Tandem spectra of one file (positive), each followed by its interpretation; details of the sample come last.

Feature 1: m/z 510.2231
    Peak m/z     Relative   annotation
    136.0758            3
    140.0707            3
    164.0707            4  C9H10NO2+
    221.1077            2
    222.1147            2
    235.0869            4
    235.1229            3
    237.1023            8 C15H13N2O+
    237.1380            3
    248.0945            6
    249.1022           10 C16H13N2O+
    250.1101            7
    251.1180           11 C16H15N2O+
    263.1180           24 C17H15N2O+
    264.1253            4
    265.0978            8 C16H13N2O2+
    265.1337           32 C17H17N2O+
    277.0971            6 C17H13N2O2+
    279.1128           19 C17H15N2O2+
    291.1128            8 C18H15N2O2+
    292.1210            2
    293.1284            5 C18H17N2O2+
    295.1079            7 C17H15N2O3+
    297.1234            5 C17H17N2O3+
    309.1234           50 C18H17N2O3+
    310.1311           17 C18H18N2O3+•
    311.1379            3
    319.1077            9 C19H15N2O3+ (C8H17NO4 lost)
    337.1182          100 C19H17N2O4+ (C8H15NO3 lost)
    338.1260           33 C19H18N2O4+•
    339.1331            2
    369.1447           28 C20H21N2O5+ (C7H11NO2 lost)
    370.1522            9
    478.1976           14 C26H28N3O6+ (CH4O lost)
    510.2229            4  precursor
Best ion formula, uncertain: C27H32N3O7+. Energy setting: 27.5.

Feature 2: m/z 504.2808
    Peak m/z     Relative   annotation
     55.0551            4      C4H7+
     69.0345            5     C4H5O+
     69.8845            4
     71.0864            5     C5H11+
     81.0706            4
     83.0498            5     C5H7O+
     85.0291            6    C4H5O2+
     86.0607           15    C4H8NO+
     91.0548            3
     95.0860            4
     96.0813            5    C6H10N+
     97.0290            4
     98.0970            7    C6H12N+
     99.0811            8    C6H11O+
    105.0704            6      C8H9+
    107.0859            5     C8H11+
    111.0443            6    C6H7O2+
    116.1074           20   C6H14NO+
    119.0857            7     C9H11+
    121.1018            4
    124.1125            4    C8H14N+
    131.0860            4    C10H11+
    133.1013            3
    135.0442            7    C8H7O2+
    142.0865           10  C7H12NO2+
    145.1013            6    C11H13+
    147.1172            3
    149.0235           28    C8H5O3+
    150.0271           10
    164.1073            4  C10H14NO+
    182.1544            4  C11H20NO+
    208.1332            6 C12H18NO2+
    226.1439           27 C12H20NO3+
    244.1546          100 C12H22NO4+
    342.2273            8 C18H32NO5+ (C6H10O5 lost)
    406.2075            7 C18H32NO9+ (C6H10O lost)
Best ion formula, uncertain: C24H42NO10+. Energy setting: 27.5.

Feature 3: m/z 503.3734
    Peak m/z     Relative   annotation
     53.0395            3
     55.0551           17      C4H7+
     57.0708            3
     65.0395            3
     67.0551           64      C5H7+
     69.0707           10      C5H9+
     71.0500            8     C4H7O+
     79.0550           33      C6H7+
     81.0343            4
     81.0706          100      C6H9+
     83.0863            8     C6H11+
     85.0654           10     C5H9O+
     91.0548           24      C7H7+
     93.0705           29      C7H9+
     95.0496            4     C6H7O+
     95.0861           22     C7H11+
     97.1017            4
    105.0704           15      C8H9+
    107.0860           17     C8H11+
    109.1016           11     C8H13+
    117.0701            4
    119.0859            9     C9H11+
    121.1015           14     C9H13+
    123.1172           14     C9H15+
    131.0858            7    C10H11+
    133.1014           14    C10H13+
    135.1171            8    C10H15+
    145.1013            5    C11H13+
    147.1166            5    C11H15+
    149.1326            3
    151.1119            6   C10H15O+
    159.1170            5    C12H15+
    173.1327            3
    187.1334            9  C10H19O3+
    261.2211            4
    503.3740           65  precursor
Best ion formula, uncertain: C31H51O5+. Energy setting: 27.5.

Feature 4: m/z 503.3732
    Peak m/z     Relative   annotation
     53.0395            4      C4H5+
     55.0551           16      C4H7+
     67.0551           62      C5H7+
     69.0707           12      C5H9+
     71.0499            6     C4H7O+
     79.0549           33      C6H7+
     81.0342            4
     81.0706          100      C6H9+
     83.0863            6     C6H11+
     85.0653            9     C5H9O+
     91.0548           23      C7H7+
     93.0705           32      C7H9+
     95.0499            5     C6H7O+
     95.0861           21     C7H11+
     97.1018            3
    105.0704           13      C8H9+
    107.0859           16     C8H11+
    109.1015            8     C8H13+
    117.0703            4      C9H9+
    119.0857           12     C9H11+
    121.1015           14     C9H13+
    123.1173           12     C9H15+
    131.0857            8    C10H11+
    133.1014           15    C10H13+
    135.1170            7    C10H15+
    145.1015            6    C11H13+
    147.1170            6    C11H15+
    149.1329            4
    151.1115            5   C10H15O+
    159.1171            6    C12H15+
    161.1331            4
    173.1332            3
    187.1329            7  C10H19O3+
    261.2219            3
    411.3264            3
    503.3740           70  precursor
Best ion formula, uncertain: C31H51O5+. Energy setting: 27.5.

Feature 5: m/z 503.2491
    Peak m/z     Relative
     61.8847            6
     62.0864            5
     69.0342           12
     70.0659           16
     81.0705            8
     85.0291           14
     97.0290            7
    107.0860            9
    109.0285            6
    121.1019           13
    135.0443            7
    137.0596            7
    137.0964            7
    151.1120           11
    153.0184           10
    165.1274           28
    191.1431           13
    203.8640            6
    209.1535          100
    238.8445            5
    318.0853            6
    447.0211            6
By mass alone: 165.1274 C11H17O+, 151.1120 C10H15O+, 137.0964 C9H13O+, 121.1019 C9H13+, 109.0285 C6H5O2+, 107.0860 C8H11+, 97.0290 C5H5O2+. Energy setting: 27.5.

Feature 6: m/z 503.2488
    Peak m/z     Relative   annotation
     67.0550           12      C5H7+
     69.0344           10     C4H5O+
     79.0550            6      C6H7+
     85.0290           10    C4H5O2+
     85.0654            7     C5H9O+
     89.0603           34    C4H9O2+
     95.0497            7     C6H7O+
     95.0861           39     C7H11+
     97.0291           11    C5H5O2+
    105.0704           15      C8H9+
    109.0656            7     C7H9O+
    115.0548            6      C9H7+
    119.0859           11     C9H11+
    121.1018            6     C9H13+
    122.0366            8
    123.0809           13    C8H11O+
    127.0398            8    C6H7O3+
    133.1013            9    C10H13+
    135.0653            9   C5H11O4+
    137.0598          100    C8H9O2+
    147.1172            8    C11H15+
    149.0963           54   C10H13O+
    153.0185           24    C7H5O4+
    161.0602           13   C10H9O2+
    161.1327            9    C12H17+
    175.0755           32  C11H11O2+
    187.0759            9  C12H11O2+
    189.1269           17   C13H17O+
    199.0757           11  C13H11O2+
    207.1382           77  C13H19O2+
    219.0805           12   C16H11O+
    251.1072           15  C17H15O2+
    279.1013           10
    291.1014           12
    311.1278           22
    323.1278           18
Ion C24H39O11+, likely [M+H]+ of C24H38O11; structure open. Energy setting: 27.5.

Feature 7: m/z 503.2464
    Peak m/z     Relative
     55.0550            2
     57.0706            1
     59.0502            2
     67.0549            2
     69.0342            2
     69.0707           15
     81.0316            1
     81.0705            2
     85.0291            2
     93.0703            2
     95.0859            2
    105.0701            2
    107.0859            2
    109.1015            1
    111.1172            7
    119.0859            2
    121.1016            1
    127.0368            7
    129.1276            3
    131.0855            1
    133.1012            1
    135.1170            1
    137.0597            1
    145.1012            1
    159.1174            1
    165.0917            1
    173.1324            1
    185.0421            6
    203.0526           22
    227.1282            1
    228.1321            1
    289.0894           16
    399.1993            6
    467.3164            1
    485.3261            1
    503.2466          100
By mass alone: 173.1324 C13H17+, 159.1174 C12H15+, 145.1012 C11H13+, 135.1170 C10H15+, 133.1012 C10H13+, 131.0855 C10H11+, 129.1276 C8H17O+, 121.1016 C9H13+, 119.0859 C9H11+, 111.1172 C8H15+, 107.0859 C8H11+, 105.0701 C8H9+, 95.0859 C7H11+, 93.0703 C7H9+. Energy setting: 27.5.

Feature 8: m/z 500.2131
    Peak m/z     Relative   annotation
     53.0396            7      C4H5+
     67.0550            5      C5H7+
     69.0343           25     C4H5O+
     71.0500            6     C4H7O+
     79.0548            4      C6H7+
     81.0342           23     C5H5O+
     85.0291           30    C4H5O2+
     85.0654           28     C5H9O+
     91.0550            6      C7H7+
     93.0704            6      C7H9+
     95.0133           64    C5H3O2+
     97.0290           16    C5H5O2+
     99.0447            6    C5H7O2+
    105.0702            7      C8H9+
    107.0495            5     C7H7O+
    107.0859            6     C8H11+
    109.0288           23    C6H5O2+
    111.0441            5    C6H7O2+
    113.0237          100    C5H5O3+
    119.0855            4     C9H11+
    121.0648            4
    121.1015            6     C9H13+
    127.0393           21    C6H7O3+
    131.0495            4
    131.0857           16    C10H11+
    145.1011            9    C11H13+
    149.0963           15   C10H13O+
    162.0550           18   C9H8NO2+
    163.1121            7   C11H15O+
    166.0864            6  C9H12NO2+
    167.1066            9  C10H15O2+
    191.1069           22  C12H15O2+
    209.1173           32  C12H17O3+
    227.1277           58  C12H19O4+
    239.0552           21  C11H11O6+
    257.0657           16  C11H13O7+
Best ion formula, uncertain: C23H34NO11+. Energy setting: 27.5.

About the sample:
Organism listed for the study: Punica granatum
MS platform: Q Exactive
Project: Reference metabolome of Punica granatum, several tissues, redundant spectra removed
